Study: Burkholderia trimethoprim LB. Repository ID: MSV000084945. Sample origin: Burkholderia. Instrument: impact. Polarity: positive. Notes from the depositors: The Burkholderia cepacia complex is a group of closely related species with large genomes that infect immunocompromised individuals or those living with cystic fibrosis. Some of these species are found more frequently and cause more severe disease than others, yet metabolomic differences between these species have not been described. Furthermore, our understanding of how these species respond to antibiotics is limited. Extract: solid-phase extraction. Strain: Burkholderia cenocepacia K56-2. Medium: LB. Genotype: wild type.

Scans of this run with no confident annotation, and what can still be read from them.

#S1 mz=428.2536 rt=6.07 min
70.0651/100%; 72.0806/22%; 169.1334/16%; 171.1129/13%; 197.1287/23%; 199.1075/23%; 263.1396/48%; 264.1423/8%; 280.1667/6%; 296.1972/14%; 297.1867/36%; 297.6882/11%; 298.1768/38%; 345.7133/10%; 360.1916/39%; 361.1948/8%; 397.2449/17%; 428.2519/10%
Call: Fragments with one fitting formula: 171.1129 C8H15N2O2+, 169.1334 C9H17N2O+, 72.0806 C4H10N+, 70.0651 C4H8N+. No confident formula. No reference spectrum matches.

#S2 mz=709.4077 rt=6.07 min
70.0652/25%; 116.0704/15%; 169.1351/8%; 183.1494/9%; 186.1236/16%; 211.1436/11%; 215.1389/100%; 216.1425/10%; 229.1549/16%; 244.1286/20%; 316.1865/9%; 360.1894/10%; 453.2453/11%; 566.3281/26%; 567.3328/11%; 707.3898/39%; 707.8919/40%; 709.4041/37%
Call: Fragments with one fitting formula: 116.0704 C5H10NO2+, 70.0652 C4H8N+. No confident formula. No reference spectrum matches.

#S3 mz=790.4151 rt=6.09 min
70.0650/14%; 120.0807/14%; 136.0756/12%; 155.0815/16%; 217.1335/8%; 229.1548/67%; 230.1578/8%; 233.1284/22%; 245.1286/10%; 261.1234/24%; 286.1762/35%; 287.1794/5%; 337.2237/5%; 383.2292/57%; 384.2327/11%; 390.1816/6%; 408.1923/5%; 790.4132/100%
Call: [M+H]+ of C41H55N7O9; probably CCC(C)C(NC(=O)C1CCCN1C(=O)CNC(=O)C1CCCN1C(=O)C(Cc1ccccc1)NC(=O)C1CCCN1C(=O)C(N)Cc1ccc(O)cc1)C(=O)O or a near isomer.
Chance of each structure for C41H55N7O9 [M+H]+: CCC(C)C(NC(=O)C1CCCN1C(=O)CNC(=O)C1CCCN1C(=O)C(Cc1ccccc1)NC(=O)C1CCCN1C(=O)C(N)Cc1ccc(O)cc1)C(=O)O 73% | other 27%
